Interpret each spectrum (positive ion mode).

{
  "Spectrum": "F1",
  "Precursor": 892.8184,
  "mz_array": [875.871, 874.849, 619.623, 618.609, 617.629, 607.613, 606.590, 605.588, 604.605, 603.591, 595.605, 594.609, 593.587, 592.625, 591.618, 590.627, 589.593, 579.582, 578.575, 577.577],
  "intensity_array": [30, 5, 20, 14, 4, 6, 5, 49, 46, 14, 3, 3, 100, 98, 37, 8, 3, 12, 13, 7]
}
Tentative composition C56H108NO6+. The selected precursor is its M+2 isotope peak. It comes off at 28.2 min.

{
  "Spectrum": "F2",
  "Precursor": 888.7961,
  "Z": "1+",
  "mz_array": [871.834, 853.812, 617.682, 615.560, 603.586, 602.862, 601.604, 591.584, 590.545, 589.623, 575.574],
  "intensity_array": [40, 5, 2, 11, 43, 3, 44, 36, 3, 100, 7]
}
Tentative composition C56H106NO6+. This scan alone may not settle the call. It comes off at 27.7 min.

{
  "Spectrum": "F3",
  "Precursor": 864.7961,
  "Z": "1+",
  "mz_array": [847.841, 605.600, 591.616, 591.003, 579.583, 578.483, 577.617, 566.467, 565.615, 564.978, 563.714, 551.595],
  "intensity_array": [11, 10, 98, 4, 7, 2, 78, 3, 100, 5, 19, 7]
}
The ion is C54H106NO6+. This scan alone may not settle the call. It comes off at 28.2 min.

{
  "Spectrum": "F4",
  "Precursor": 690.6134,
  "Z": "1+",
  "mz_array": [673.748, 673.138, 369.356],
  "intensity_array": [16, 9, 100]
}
Tentative composition C47H80NO2+. It comes off at 28.1 min.

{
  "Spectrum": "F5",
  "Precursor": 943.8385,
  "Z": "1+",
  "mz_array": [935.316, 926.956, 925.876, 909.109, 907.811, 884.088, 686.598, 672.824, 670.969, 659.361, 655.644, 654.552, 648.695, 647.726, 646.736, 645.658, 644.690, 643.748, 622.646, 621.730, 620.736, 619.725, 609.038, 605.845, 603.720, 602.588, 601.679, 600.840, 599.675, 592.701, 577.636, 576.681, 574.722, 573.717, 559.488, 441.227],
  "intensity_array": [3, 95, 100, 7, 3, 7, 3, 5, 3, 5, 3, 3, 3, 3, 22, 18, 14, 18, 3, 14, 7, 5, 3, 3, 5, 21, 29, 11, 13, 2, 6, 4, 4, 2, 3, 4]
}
Tentative composition C59H111N2O6+. Another ion of the same compound would help confirm this. It comes off at 28.1 min.

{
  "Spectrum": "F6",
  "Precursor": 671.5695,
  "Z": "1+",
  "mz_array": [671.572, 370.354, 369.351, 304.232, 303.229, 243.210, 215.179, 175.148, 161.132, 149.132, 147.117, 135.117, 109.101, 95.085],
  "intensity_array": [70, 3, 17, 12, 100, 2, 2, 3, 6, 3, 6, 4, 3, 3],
  "annotation": ["C45H76NaO2+ (precursor)", "", "C27H45+", "", "C18H32NaO2+", "", "", "", "C12H17+", "", "C11H15+", "", "", ""]
}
A weak lead: CE 18:2, C45H76O2, [M+Na]+. It comes off at 28.3 min.

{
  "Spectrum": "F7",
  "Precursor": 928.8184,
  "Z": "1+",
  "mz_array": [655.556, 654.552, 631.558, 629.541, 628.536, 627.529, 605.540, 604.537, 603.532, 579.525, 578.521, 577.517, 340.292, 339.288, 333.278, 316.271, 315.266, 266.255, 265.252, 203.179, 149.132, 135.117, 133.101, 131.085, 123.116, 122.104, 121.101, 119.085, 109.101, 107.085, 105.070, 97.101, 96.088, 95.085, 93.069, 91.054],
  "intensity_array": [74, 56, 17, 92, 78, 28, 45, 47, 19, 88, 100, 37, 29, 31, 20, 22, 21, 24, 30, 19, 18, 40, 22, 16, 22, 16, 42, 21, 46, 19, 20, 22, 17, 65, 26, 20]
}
The ion is C59H108NO6+. The selected precursor is its M+2 isotope peak. It comes off at 27.8 min.

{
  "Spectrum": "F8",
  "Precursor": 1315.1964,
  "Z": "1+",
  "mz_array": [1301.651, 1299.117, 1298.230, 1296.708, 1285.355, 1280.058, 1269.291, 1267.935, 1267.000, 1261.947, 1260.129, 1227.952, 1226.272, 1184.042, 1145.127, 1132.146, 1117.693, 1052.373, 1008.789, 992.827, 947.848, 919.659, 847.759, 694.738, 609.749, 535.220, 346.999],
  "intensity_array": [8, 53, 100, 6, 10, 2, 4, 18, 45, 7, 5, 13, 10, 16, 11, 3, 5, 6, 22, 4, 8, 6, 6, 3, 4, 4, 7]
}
The ion is C90H156NO4+. Another ion of the same compound would help confirm this. Some main peaks are unassigned, so the spectrum may be mixed. It comes off at 28.3 min.

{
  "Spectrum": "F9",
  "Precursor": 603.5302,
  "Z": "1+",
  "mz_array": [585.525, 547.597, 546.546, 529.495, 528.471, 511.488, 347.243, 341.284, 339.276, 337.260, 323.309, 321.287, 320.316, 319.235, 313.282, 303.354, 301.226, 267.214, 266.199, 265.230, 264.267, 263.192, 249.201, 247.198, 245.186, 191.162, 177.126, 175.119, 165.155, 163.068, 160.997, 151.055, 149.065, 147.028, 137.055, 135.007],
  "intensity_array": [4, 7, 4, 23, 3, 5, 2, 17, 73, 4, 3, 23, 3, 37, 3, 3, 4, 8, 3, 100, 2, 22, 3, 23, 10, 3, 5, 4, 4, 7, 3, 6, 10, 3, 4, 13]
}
Tentative composition C39H71O4+. This scan alone may not settle the call. It comes off at 28.1 min.

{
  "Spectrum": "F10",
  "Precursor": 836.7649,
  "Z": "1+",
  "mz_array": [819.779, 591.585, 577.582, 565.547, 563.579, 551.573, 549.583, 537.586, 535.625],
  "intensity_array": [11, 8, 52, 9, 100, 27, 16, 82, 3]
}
The ion is C52H102NO6+. This scan alone may not settle the call. It comes off at 27.7 min.

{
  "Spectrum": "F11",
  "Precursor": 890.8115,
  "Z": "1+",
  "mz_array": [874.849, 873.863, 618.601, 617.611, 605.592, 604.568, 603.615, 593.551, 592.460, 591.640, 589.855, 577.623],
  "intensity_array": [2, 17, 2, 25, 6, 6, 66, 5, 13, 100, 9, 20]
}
The ion is C56H108NO6+. This scan alone may not settle the call. It comes off at 28.2 min.

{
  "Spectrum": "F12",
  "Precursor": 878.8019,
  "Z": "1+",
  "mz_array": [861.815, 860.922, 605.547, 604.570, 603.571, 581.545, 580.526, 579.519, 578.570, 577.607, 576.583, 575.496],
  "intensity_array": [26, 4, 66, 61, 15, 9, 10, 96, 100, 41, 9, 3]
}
Tentative composition C55H106NO6+. The selected precursor is its M+2 isotope peak. It comes off at 28.0 min.

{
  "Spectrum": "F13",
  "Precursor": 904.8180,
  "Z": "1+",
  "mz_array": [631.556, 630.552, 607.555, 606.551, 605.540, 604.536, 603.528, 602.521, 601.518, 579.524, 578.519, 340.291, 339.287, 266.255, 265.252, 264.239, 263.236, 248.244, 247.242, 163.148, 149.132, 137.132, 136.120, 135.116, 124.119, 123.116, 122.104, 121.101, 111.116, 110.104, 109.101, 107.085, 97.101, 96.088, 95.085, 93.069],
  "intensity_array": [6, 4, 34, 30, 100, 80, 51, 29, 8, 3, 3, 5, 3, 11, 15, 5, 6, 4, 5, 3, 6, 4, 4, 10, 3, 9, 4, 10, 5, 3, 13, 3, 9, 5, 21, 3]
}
The ion is C57H108NO6+. The selected precursor is its M+2 isotope peak. It comes off at 28.1 min.

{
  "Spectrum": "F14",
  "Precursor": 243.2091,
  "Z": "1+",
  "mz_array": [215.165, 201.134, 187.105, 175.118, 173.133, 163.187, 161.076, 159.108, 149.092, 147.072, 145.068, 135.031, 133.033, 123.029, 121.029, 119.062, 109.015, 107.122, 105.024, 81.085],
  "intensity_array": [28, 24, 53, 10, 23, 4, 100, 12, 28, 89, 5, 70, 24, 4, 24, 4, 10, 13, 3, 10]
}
The ion is C18H27+. This scan alone may not settle the call. Some main peaks are unassigned, so the spectrum may be mixed. It comes off at 28.3 min.

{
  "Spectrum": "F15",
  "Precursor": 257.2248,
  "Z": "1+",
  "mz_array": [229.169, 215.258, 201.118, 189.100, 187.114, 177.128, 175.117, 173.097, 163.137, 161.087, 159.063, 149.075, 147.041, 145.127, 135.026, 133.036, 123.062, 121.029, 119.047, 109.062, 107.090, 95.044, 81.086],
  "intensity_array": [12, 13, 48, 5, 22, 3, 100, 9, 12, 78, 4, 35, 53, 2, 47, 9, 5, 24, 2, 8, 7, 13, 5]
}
The ion is C19H29+. This scan alone may not settle the call. Some main peaks are unassigned, so the spectrum may be mixed. It comes off at 28.3 min.

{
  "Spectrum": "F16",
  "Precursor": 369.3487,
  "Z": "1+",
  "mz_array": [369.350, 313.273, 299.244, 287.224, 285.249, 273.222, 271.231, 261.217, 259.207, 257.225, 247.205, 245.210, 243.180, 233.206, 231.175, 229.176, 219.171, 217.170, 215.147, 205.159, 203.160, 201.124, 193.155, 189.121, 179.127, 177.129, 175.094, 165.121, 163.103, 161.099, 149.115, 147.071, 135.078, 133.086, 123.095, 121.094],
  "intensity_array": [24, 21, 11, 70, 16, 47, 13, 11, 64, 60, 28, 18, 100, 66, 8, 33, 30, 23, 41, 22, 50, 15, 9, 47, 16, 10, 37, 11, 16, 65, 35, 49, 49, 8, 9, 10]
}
The ion is C27H45+. This scan alone may not settle the call. Some main peaks are unassigned, so the spectrum may be mixed. It comes off at 27.7 min.

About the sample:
Instrument: LTQ Velos ETD
Run type: pooled QC
Method: LC-MS/MS lipidomics positive mode
Study: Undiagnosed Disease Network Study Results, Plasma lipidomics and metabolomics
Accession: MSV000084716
